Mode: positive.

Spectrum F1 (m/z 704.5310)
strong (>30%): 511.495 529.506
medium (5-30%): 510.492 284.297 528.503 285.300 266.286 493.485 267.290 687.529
[M+H]+ of C38H73NO10; a weak lead is Alpha-Galactouronosylceramide II, CCCCCCCCCCCCCCCC(O)C(COC1OC(C(=O)O)C(O)C(O)C1O)NC(=O)C(O)CCCCCCCCCCCC or something close to it. Likely class: Sphingolipids. RT = 9.5 min.
Ranked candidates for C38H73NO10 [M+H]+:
- Alpha-Galactouronosylceramide II, CCCCCCCCCCCCCCCC(O)C(COC1OC(C(=O)O)C(O)C(O)C1O)NC(=O)C(O)CCCCCCCCCCCC, p=49%
- none of these, p=51%

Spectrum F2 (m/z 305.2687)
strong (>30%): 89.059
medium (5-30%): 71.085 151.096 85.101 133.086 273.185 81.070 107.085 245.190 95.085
[M+H]+ of C17H36O4; a weak lead is 2-[2-(2-undecoxyethoxy)ethoxy]ethanol, CCCCCCCCCCCOCCOCCOCCO or something close to it. Likely class: Organooxygen compounds. RT = 10.5 min.
Peak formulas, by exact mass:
- 151.096: C6H15O4+
- 107.085: C8H11+
- 95.085: C7H11+
- 85.101: C6H13+
- 81.070: C6H9+
- 71.085: C5H11+
Ranked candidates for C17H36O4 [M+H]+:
- 2-[2-(2-undecoxyethoxy)ethoxy]ethanol, CCCCCCCCCCCOCCOCCOCCO, p=59%
- none of these, p=41%

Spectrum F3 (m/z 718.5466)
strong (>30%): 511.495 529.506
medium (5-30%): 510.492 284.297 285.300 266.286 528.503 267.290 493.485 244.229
C39H76NO10+; most likely C39H75NO10 as [M+H]+. No structure assigned. RT = 9.9 min.
Ranked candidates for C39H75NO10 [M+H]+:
- CCCCCCCCCCCCCCCC(O)C(COC1OC(C(=O)OC)C(O)C(O)C1O)NC(=O)C(O)CCCCCCCCCCCC, p=10%
- none of these, p=90%

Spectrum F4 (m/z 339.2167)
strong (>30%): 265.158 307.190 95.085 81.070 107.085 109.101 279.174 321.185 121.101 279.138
Ion formula C19H31O5+; adduct and structure open. RT = 10.1 min.
Peak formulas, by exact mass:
- 307.190: C18H27O4+ loss of CH4O
- 121.101: C9H13+
- 109.101: C8H13+
- 107.085: C8H11+
- 95.085: C7H11+
- 81.070: C6H9+

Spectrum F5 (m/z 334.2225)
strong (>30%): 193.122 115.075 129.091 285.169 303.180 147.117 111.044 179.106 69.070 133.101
C16H32NO6+; most likely C16H28O6 as [M+NH4]+. No structure assigned. RT = 9.5 min.
Peak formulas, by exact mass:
- 303.180: C15H27O6+ loss of CH5N
- 285.169: C15H25O5+ loss of CH7NO
- 179.106: C11H15O2+
- 147.117: C11H15+
- 133.101: C10H13+
- 129.091: C7H13O2+
- 115.075: C6H11O2+
- 111.044: C6H7O2+
- 69.070: C5H9+

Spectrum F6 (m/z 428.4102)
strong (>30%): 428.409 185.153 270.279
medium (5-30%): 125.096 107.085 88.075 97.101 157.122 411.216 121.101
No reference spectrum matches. Ranked ion formulas (unconfirmed): C26H54NO3+ (83% of fragment height). If right, neutral C26H53NO3, [M+H]+. Under C26H54NO3+: peaks explained: 270.279 C17H36NO+, 185.153 C11H21O2+, 157.122 C9H17O2+, 125.096 C8H13O+, 121.101 C9H13+, 107.085 C8H11+, 97.101 C7H13+, 88.075 C4H10NO+. RT = 9.6 min

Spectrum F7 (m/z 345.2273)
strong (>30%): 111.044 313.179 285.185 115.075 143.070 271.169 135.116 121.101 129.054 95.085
Best ion formula, uncertain: C18H33O6+. RT = 10.2 min.
Peak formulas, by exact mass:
- 143.070: C7H11O3+
- 135.116: C10H15+
- 129.054: C6H9O3+
- 121.101: C9H13+
- 115.075: C6H11O2+
- 111.044: C6H7O2+
- 95.085: C7H11+

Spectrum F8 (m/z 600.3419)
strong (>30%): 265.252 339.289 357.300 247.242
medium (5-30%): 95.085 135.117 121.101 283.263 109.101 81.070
A weak lead: SQMG 18:1, C27H50O11S, [M+NH4]+. RT = 9.0 min.
Peak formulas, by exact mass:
- 357.300: C21H41O4+
- 339.289: C21H39O3+
- 283.263: C18H35O2+
- 265.252: C18H33O+
- 247.242: C18H31+
- 135.117: C10H15+
- 121.101: C9H13+
- 109.101: C8H13+
- 95.085: C7H11+
- 81.070: C6H9+

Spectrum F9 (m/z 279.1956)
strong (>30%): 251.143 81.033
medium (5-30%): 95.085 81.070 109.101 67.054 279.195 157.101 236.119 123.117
Ion formula C17H27O3+; adduct and structure open. RT = 10.5 min

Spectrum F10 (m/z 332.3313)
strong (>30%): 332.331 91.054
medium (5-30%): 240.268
[M]+ of C23H42N: Benzyl-dimethyl-tetradecylammonium, CCCCCCCCCCCCCC[N+](C)(C)Cc1ccccc1, or an isomer much like it. Likely class: Benzene and substituted derivatives. RT = 9.1 min.
Peak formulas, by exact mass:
- 332.331: precursor
- 240.268: C16H34N+ loss of C7H8
- 91.054: C7H7+
Ranked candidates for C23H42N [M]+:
- Benzyl-dimethyl-tetradecylammonium, CCCCCCCCCCCCCC[N+](C)(C)Cc1ccccc1, p=97%
- none of these, p=3%

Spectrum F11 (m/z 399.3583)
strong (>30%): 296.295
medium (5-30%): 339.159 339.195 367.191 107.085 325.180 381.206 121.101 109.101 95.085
C23H47N2O3+; most likely C23H46N2O3 as [M+H]+. No structure assigned. Likely class: Carboxylic acids and derivatives. RT = 9.6 min.
Peak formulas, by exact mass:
- 296.295: C19H38NO+
- 121.101: C9H13+
- 109.101: C8H13+
- 107.085: C8H11+
- 95.085: C7H11+
Ranked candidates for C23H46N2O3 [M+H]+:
- pendecamaine, CCCCCCCCCCCCCCCC(=O)NCCC[N+](C)(C)CC(=O)[O-], p=50%
- none of these, p=50%

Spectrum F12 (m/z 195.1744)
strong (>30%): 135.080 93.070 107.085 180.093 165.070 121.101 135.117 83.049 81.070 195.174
Ion formula C13H23O+; adduct and structure open. RT = 10.2 min.
Peak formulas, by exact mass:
- 195.174: precursor
- 135.117: C10H15+ loss of C3H8O
- 121.101: C9H13+ loss of C4H10O
- 107.085: C8H11+ loss of C5H12O
- 93.070: C7H9+
- 83.049: C5H7O+
- 81.070: C6H9+

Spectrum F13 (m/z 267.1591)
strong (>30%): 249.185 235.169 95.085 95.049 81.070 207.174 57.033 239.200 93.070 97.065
C15H23O4+; most likely C15H22O4 as [M+H]+. No structure assigned. RT = 9.8 min.
Peak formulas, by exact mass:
- 97.065: C6H9O+
- 95.085: C7H11+
- 95.049: C6H7O+
- 93.070: C7H9+
- 81.070: C6H9+
- 57.033: C3H5O+

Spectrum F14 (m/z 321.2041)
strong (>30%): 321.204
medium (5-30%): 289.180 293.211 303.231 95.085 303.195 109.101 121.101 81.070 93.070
C17H30NaO4+; most likely C17H30O4 as [M+Na]+. No structure assigned. This ion alone may not settle the call. RT = 10.1 min.
Peak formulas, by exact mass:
- 321.204: precursor
- 121.101: C9H13+
- 109.101: C8H13+
- 95.085: C7H11+
- 93.070: C7H9+
- 81.070: C6H9+

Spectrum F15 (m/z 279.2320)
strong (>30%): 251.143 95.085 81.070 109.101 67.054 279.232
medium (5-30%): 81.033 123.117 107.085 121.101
Ion formula C18H31O2+; adduct and structure open. RT = 10.5 min.
Peak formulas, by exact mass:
- 279.232: precursor
- 123.117: C9H15+
- 121.101: C9H13+
- 109.101: C8H13+
- 107.085: C8H11+
- 95.085: C7H11+
- 81.070: C6H9+
- 81.033: C5H5O+
- 67.054: C5H7+

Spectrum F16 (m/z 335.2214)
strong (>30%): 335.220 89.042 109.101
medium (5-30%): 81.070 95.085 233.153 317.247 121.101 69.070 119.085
Best ion formula, uncertain: C20H31O4+. RT = 10.4 min.
Peak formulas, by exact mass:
- 335.220: precursor
- 233.153: C15H21O2+
- 121.101: C9H13+
- 119.085: C9H11+
- 109.101: C8H13+
- 95.085: C7H11+
- 81.070: C6H9+
- 69.070: C5H9+

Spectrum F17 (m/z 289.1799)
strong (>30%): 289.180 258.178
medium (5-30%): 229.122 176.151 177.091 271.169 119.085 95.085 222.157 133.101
Ion formula C18H25O3+; adduct and structure open. RT = 9.5 min.
Peak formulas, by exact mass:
- 289.180: precursor
- 271.169: C18H23O2+ loss of H2O
- 229.122: C15H17O2+ loss of C3H8O
- 177.091: C11H13O2+
- 133.101: C10H13+
- 119.085: C9H11+
- 95.085: C7H11+

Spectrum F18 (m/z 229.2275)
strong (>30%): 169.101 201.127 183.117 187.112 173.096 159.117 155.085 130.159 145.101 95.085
Ion formula C13H29N2O+; adduct and structure open. This scan alone may not settle the call. RT = 9.5 min

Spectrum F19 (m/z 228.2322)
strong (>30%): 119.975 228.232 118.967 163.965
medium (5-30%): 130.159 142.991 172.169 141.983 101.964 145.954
Likely inorganic or metal-containing ion. RT = 10.4 min

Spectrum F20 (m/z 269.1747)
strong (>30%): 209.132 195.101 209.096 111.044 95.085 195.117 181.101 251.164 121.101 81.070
Ion formula C15H25O4+; adduct and structure open. RT = 8.9 min.
Peak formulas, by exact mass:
- 251.164: C15H23O3+ loss of H2O
- 195.101: C11H15O3+ loss of C4H10O
- 181.101: C14H13+ loss of CH12O4
- 121.101: C9H13+
- 111.044: C6H7O2+
- 95.085: C7H11+
- 81.070: C6H9+

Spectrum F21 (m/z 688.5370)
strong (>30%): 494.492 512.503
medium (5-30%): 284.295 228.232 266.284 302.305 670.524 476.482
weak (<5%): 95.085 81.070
Likely alpha-glucuronyl ceramide, CCCCCCCCCCCCCCCC(O)C(COC1OC(C(=O)O)C(O)C(O)C1O)NC(=O)CCCCCCCCCCCCC or a close isomer (C38H73NO9, [M+H]+). Likely class: Sphingolipids. RT = 10.2 min.
Peak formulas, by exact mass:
- 670.524: C38H72NO8+ loss of H2O
- 512.503: C32H66NO3+
- 494.492: C32H64NO2+
- 476.482: C32H62NO+
- 302.305: C18H40NO2+
- 284.295: C18H38NO+
- 266.284: C18H36N+
- 228.232: C14H30NO+
Ranked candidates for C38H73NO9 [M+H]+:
- alpha-glucuronyl ceramide, CCCCCCCCCCCCCCCC(O)C(COC1OC(C(=O)O)C(O)C(O)C1O)NC(=O)CCCCCCCCCCCCC, p=75%
- none of these, p=25%

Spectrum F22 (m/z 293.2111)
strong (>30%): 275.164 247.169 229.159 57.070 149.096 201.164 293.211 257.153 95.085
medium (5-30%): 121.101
Ion formula C18H29O3+; adduct and structure open. RT = 9.6 min.
Peak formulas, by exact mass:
- 293.211: precursor
- 247.169: C16H23O2+ loss of C2H6O
- 229.159: C16H21O+ loss of C2H8O2
- 201.164: C15H21+ loss of C3H8O3
- 149.096: C10H13O+
- 121.101: C9H13+
- 95.085: C7H11+
- 57.070: C4H9+

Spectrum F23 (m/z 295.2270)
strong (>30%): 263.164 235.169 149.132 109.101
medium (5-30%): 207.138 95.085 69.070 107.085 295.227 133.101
Ion formula C18H31O3+; adduct and structure open. RT = 9.8 min.
Peak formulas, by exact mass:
- 295.227: precursor
- 235.169: C15H23O2+ loss of C3H8O
- 207.138: C13H19O2+ loss of C5H12O
- 149.132: C11H17+
- 133.101: C10H13+
- 109.101: C8H13+
- 107.085: C8H11+
- 95.085: C7H11+
- 69.070: C5H9+

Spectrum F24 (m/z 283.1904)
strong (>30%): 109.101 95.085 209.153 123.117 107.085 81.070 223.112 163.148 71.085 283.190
C16H27O4+; most likely C16H26O4 as [M+H]+. No structure assigned. RT = 9.9 min.
Peak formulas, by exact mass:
- 283.190: precursor
- 209.153: C13H21O2+ loss of C3H6O2
- 163.148: C12H19+
- 123.117: C9H15+
- 109.101: C8H13+
- 107.085: C8H11+
- 95.085: C7H11+
- 81.070: C6H9+
- 71.085: C5H11+

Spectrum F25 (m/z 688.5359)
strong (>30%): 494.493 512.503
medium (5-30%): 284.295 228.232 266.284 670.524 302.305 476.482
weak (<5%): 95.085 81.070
Likely alpha-glucuronyl ceramide, CCCCCCCCCCCCCCCC(O)C(COC1OC(C(=O)O)C(O)C(O)C1O)NC(=O)CCCCCCCCCCCCC or a close isomer (C38H73NO9, [M+H]+). Likely class: Sphingolipids. RT = 9.7 min.
Peak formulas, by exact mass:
- 670.524: C38H72NO8+ loss of H2O
- 512.503: C32H66NO3+
- 494.493: C32H64NO2+
- 476.482: C32H62NO+
- 302.305: C18H40NO2+
- 284.295: C18H38NO+
- 266.284: C18H36N+
- 228.232: C14H30NO+
Ranked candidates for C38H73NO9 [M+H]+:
- alpha-glucuronyl ceramide, CCCCCCCCCCCCCCCC(O)C(COC1OC(C(=O)O)C(O)C(O)C1O)NC(=O)CCCCCCCCCCCCC, p=75%
- none of these, p=25%

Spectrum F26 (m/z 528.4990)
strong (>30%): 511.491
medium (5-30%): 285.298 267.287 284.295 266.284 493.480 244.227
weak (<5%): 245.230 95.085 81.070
Ion formula C32H66NO4+; adduct and structure open. RT = 10.1 min

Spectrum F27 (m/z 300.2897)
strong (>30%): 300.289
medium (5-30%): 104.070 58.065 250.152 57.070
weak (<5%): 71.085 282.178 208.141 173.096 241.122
C18H38NO2+; most likely C18H37NO2 as [M+H]+. No structure assigned. Likely class: Carboxylic acids and derivatives. RT = 9.2 min.
Peak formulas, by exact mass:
- 300.289: precursor
- 104.070: C4H10NO2+
- 71.085: C5H11+
- 58.065: C3H8N+
- 57.070: C4H9+

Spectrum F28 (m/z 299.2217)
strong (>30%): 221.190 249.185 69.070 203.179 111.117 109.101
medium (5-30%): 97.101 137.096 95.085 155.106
A weak lead: FA 16:2;O2 methyl ester, C17H30O4, [M+H]+. RT = 10.0 min.
Peak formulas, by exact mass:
- 249.185: C16H25O2+ loss of CH6O2
- 221.190: C15H25O+ loss of C2H6O3
- 203.179: C15H23+ loss of C2H8O4
- 155.106: C9H15O2+
- 137.096: C9H13O+
- 111.117: C8H15+
- 109.101: C8H13+
- 97.101: C7H13+
- 95.085: C7H11+
- 69.070: C5H9+

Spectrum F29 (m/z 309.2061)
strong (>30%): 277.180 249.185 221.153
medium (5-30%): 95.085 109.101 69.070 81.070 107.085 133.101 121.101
C18H29O4+; most likely C18H28O4 as [M+H]+. No structure assigned. RT = 10.1 min.
Peak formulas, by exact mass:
- 277.180: C17H25O3+ loss of CH4O
- 249.185: C16H25O2+ loss of C2H4O2
- 221.153: C14H21O2+ loss of C4H8O2
- 133.101: C10H13+
- 121.101: C9H13+
- 109.101: C8H13+
- 107.085: C8H11+
- 95.085: C7H11+
- 81.070: C6H9+
- 69.070: C5H9+

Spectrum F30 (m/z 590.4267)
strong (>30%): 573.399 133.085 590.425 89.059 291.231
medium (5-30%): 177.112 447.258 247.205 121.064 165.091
[M+NH4]+ of C31H56O9; a weak lead is CCCCCCCCCc1ccc(OCCOCCOCCOCCOCCOCCOCCOCCO)cc1 or something close to it. Likely class: Phenol ethers. RT = 10.5 min.
Peak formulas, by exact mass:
- 590.425: precursor
- 573.399: C31H57O9+ loss of NH3
- 447.258: C22H39O9+
- 291.231: C19H31O2+
- 247.205: C17H27O+
- 165.091: C10H13O2+
- 121.064: C8H9O+
Ranked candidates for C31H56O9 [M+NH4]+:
- CCCCCCCCCc1ccc(OCCOCCOCCOCCOCCOCCOCCOCCO)cc1, p=30%
- CCCCCCC(C)(C)c1ccc(OCCOCCOCCOCCOCCOCCOCCOCCO)cc1, p=20%
- none of these, p=50%

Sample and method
Mass spectrometer: Orbitrap Fusion Lumos
Study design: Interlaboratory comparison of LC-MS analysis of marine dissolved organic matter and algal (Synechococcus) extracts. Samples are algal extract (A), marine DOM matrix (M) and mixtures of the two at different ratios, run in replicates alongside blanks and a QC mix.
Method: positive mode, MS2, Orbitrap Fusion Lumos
Material: marine dissolved organic matter
Study: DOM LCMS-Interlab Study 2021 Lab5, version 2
